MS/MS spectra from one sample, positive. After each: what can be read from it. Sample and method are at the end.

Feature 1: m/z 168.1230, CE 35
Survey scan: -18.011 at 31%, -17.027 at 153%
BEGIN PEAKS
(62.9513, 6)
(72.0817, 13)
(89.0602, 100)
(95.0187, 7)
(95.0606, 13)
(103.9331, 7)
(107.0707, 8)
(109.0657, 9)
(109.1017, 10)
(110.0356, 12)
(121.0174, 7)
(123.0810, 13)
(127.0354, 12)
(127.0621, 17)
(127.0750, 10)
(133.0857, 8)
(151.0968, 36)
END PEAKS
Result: Ion formula probably C6H18NO4+. RT 14.3 min.
Chance of each structure for C6H14O4 [M+NH4]+: Triethylene glycol, OCCOCCOCCO (32%); something else (68%)
Peak formulas, by exact mass: 89.0602 C4H9O2+ loss of C2H9NO2; 107.0707 C4H11O3+ loss of C2H7NO; 133.0857 C6H13O3+ loss of H2O + NH3; 151.0968 C6H15O4+ loss of NH3

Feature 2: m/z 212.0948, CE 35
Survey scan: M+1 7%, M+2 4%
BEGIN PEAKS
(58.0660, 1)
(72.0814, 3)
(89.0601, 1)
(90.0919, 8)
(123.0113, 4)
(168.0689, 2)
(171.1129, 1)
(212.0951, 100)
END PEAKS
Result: Ion formula C7H18NO4S+; adduct and structure open. Class: Organic sulfonic acids and derivatives. RT 14.3 min.
Chance of each structure for C7H17NO4S [M+H]+: C[N+](C)(CCO)CCCS(=O)(=O)[O-] (30%); something else (70%)
Peak formulas, by exact mass: 58.0660 C3H8N+ loss of C4H10O4S; 72.0814 C4H10N+ loss of C3H8O4S; 89.0601 C4H9O2+ loss of C3H9NO2S; 90.0919 C4H12NO+ loss of C3H6O3S; 123.0113 C3H7O3S+ loss of C4H11NO; 168.0689 C5H14NO3S+ loss of C2H4O; 212.0951 C7H18NO4S+ (precursor)

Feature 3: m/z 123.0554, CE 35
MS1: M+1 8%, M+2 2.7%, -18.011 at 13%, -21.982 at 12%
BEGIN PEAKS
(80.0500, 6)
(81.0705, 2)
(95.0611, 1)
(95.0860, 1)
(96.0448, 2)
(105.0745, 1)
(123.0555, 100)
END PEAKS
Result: Tentatively Nicotinamide, NC(=O)c1cccnc1 or a related isomer (C6H6N2O, [M+H]+). Class: Pyridines and derivatives. RT 14.3 min.
Chance of each structure for C6H6N2O [M+H]+: Nicotinamide, NC(=O)c1cccnc1 (45%); Isonicotinamide, NC(=O)c1ccncc1 (5%); something else (50%)
Peak formulas, by exact mass: 80.0500 C5H6N+ loss of HNCO; 95.0611 C5H7N2+ loss of CO; 96.0448 C5H6NO+ loss of HCN; 123.0555 C6H7N2O+ (precursor)

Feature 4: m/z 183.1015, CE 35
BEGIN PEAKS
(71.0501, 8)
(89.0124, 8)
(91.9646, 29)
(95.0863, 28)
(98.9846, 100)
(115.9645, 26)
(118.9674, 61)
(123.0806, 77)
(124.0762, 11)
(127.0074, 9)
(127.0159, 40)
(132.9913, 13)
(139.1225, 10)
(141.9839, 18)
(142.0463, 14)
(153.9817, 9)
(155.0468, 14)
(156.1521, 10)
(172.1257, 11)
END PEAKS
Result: Neutral losses: C2H4O2 to 123.0806. By mass alone: 95.0863 C7H11+. The spectrum may be mixed. RT 14.4 min.

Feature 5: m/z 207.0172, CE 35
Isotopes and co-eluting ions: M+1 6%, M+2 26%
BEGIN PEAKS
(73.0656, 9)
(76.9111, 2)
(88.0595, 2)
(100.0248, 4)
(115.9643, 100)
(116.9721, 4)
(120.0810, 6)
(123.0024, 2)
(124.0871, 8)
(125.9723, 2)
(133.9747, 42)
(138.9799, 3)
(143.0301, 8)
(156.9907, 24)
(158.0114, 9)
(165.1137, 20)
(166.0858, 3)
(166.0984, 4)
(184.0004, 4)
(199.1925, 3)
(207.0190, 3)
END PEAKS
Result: Likely inorganic or metal-containing ion. This scan alone may not settle the call. RT 14.4 min.

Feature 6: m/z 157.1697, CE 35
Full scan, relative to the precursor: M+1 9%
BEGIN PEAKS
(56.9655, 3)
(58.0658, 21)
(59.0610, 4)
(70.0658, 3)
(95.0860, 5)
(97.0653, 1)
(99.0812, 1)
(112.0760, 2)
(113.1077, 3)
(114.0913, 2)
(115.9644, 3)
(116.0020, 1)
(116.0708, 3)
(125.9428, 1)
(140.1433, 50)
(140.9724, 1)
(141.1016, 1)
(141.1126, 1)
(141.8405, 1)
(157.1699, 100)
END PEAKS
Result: Likely formula C9H20N2 ([M+H]+, ion C9H21N2+). RT 14.4 min.
Peak formulas, by exact mass: 58.0658 C3H8N+ loss of C6H13N; 59.0610 C2H7N2+ loss of C7H14; 70.0658 C4H8N+ loss of C5H13N; 113.1077 C6H13N2+ loss of C3H8; 140.1433 C9H18N+ loss of NH3; 157.1699 C9H21N2+ (precursor)

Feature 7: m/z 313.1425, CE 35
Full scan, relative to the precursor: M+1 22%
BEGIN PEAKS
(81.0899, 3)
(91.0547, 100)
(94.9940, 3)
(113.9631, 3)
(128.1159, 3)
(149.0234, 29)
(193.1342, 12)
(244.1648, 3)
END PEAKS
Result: Likely Benzyl butyl phthalate, CCCCOC(=O)c1ccccc1C(=O)OCc1ccccc1 or a close isomer (C19H20O4, [M+H]+). Class: Benzene and substituted derivatives. RT 14.4 min.
Chance of each structure for C19H20O4 [M+H]+: Benzyl butyl phthalate, CCCCOC(=O)c1ccccc1C(=O)OCc1ccccc1 (86%); something else (14%)
Peak formulas, by exact mass: 91.0547 C7H7+; 149.0234 C8H5O3+ loss of C11H16O

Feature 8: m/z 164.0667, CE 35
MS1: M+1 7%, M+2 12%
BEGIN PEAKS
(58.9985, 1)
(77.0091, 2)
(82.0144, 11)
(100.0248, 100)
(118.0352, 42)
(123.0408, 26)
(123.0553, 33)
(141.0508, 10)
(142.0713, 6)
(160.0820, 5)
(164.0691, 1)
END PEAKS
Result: Probably not a sample metabolite as such: magnesium adduct ion, MgC6H10N3O+. RT 14.5 min.

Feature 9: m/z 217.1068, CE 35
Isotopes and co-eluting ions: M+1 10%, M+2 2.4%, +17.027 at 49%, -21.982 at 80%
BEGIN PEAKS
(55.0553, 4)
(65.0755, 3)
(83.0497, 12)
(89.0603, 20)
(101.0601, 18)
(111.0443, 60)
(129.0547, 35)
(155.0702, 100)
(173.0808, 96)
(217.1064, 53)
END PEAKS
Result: Tentatively Lactone G (AA-DEG), O=C1CCCCC(=O)OCCOCCO1 (C10H16O5, [M+H]+). This scan alone may not settle the call. RT 14.5 min.
Chance of each structure for C10H16O5 [M+H]+: Lactone G (AA-DEG), O=C1CCCCC(=O)OCCOCCO1 (58%); something else (42%)
Peak formulas, by exact mass: 55.0553 C4H7+ loss of C6H10O5; 83.0497 C5H7O+ loss of C5H10O4; 89.0603 C4H9O2+ loss of C6H8O3; 101.0601 C5H9O2+ loss of C5H8O3; 111.0443 C6H7O2+ loss of C4H10O3; 129.0547 C6H9O3+ loss of C4H8O2; 155.0702 C8H11O3+ loss of C2H6O2; 173.0808 C8H13O4+ loss of C2H4O; 217.1064 C10H17O5+ (precursor)

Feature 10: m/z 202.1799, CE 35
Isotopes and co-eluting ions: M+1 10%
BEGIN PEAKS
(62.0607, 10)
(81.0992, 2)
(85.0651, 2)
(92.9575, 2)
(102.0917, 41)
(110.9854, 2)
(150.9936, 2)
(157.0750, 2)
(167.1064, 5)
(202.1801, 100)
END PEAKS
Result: Tentatively 4-Hydroxy-1-(2-hydroxyethyl)-2,2,6,6-tetramethylpiperidine, CC1(C)CC(O)CC(C)(C)N1CCO or a related isomer (C11H23NO2, [M+H]+). Class: Piperidines. RT 14.5 min.
Chance of each structure for C11H23NO2 [M+H]+: 4-Hydroxy-1-(2-hydroxyethyl)-2,2,6,6-tetramethylpiperidine, CC1(C)CC(O)CC(C)(C)N1CCO (38%); 1-(2-hydroxyethyl)-2,2,5,6-tetramethylpiperidin-4-ol, CC1C(O)CC(C)(C)N(CCO)C1C (4%); 1-(2-hydroxyethyl)-2,2,5,5-tetramethylpiperidin-4-ol, CC1(C)CN(CCO)C(C)(C)CC1O (4%); something else (54%)
Peak formulas, by exact mass: 62.0607 C2H8NO+ loss of C9H16O; 85.0651 C5H9O+ loss of C6H15NO; 102.0917 C5H12NO+ loss of C6H12O; 202.1801 C11H24NO2+ (precursor)

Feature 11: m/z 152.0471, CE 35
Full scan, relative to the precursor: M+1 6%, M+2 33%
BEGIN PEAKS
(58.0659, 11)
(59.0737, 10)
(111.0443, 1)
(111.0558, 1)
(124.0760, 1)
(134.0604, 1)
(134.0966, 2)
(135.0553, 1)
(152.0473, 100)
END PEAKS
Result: Tentatively Caprolactam, OC1=NCCCCC1 (C6H11NO, [M+K]+). Another ion of the same compound would help confirm this. RT 14.5 min.
Peak formulas, by exact mass: 58.0659 C3H8N+ loss of C3H3KO; 152.0473 C6H11KNO+ (precursor)

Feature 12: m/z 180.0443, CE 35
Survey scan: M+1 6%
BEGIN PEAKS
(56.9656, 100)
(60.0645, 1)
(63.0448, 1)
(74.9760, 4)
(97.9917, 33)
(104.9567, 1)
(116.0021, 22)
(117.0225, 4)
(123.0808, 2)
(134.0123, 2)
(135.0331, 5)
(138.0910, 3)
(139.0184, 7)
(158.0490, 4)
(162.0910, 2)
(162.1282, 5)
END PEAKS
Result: Probably not a sample metabolite as such: calcium adduct ion, CaC6H10N3O+. RT 14.6 min.

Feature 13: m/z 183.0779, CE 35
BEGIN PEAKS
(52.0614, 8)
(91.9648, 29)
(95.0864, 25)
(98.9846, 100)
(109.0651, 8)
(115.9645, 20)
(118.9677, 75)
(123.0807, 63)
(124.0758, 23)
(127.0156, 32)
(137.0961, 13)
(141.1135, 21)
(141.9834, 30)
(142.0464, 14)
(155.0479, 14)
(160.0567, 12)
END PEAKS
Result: Tentatively Triethyl phosphate, CCOP(=O)(OCC)OCC or a related isomer (C6H15O4P, [M+H]+). Much of the strong signal is not assigned to this ion. The spectrum may be mixed. RT 14.6 min.

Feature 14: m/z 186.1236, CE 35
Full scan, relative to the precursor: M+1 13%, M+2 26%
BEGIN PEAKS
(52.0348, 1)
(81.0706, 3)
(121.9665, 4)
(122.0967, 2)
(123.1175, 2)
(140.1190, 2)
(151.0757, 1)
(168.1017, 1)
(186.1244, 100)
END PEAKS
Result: Neutral losses: CH2O2 to 140.1190. By mass alone: 81.0706 C6H9+. RT 14.6 min.

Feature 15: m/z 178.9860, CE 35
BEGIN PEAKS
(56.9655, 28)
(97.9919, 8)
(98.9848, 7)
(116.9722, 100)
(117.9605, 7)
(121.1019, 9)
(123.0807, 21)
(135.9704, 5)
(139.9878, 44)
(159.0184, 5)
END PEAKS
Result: Likely inorganic or metal-containing ion. The spectrum may be mixed. RT 14.7 min.

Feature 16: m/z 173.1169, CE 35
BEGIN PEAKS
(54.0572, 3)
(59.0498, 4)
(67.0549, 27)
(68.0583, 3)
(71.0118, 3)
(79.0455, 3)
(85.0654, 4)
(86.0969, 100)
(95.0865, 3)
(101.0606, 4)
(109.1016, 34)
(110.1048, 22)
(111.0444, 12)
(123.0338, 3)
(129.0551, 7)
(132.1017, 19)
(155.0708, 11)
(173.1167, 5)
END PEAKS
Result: Neutral losses: CH2O2 + H2O to 109.1016. By mass alone: 67.0549 C5H7+. The spectrum may be mixed. RT 14.8 min.

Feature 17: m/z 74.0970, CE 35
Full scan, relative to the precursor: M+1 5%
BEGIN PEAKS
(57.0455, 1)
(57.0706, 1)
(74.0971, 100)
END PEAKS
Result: Ion formula probably C4H12N+. Possibly formed in the source. RT 14.9 min.

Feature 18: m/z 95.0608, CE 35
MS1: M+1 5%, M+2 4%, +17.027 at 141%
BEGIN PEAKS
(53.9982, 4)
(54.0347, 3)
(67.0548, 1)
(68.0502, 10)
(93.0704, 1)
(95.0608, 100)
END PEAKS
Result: Likely formula C5H6N2 ([M+H]+, ion C5H7N2+). RT 14.9 min.
Chance of each structure for C5H6N2 [M+H]+: Glutaronitrile, N#CCCCC#N (15%); 2-methylpyrazine, Cc1cnccn1 (7%); something else (78%)
Peak formulas, by exact mass: 54.0347 C3H4N+ loss of C2H3N; 68.0502 C4H6N+ loss of HCN; 95.0608 C5H7N2+ (precursor)

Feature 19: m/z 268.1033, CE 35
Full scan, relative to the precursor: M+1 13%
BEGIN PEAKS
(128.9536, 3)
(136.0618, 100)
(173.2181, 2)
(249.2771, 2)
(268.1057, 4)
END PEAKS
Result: Ion formula probably C10H14N5O4+. RT 14.9 min.
Chance of each structure for C10H13N5O4 [M+H]+: 2-(6-aminopurin-9-yl)-5-methoxyoxolane-3,4-diol, COC1OC(n2cnc3c(N)ncnc32)C(O)C1O (7%); Adenosine, Nc1ncnc2c1ncn2C1OC(CO)C(O)C1O (5%); 2-(hydroxymethyl)-5-(2-imino-1H-purin-9-yl)oxolane-3,4-diol, N=c1nc2c(c[nH]1)ncn2C1OC(CO)C(O)C1O (3%); something else (85%)
Peak formulas, by exact mass: 136.0618 C5H6N5+ loss of C5H8O4; 268.1057 C10H14N5O4+ (precursor)

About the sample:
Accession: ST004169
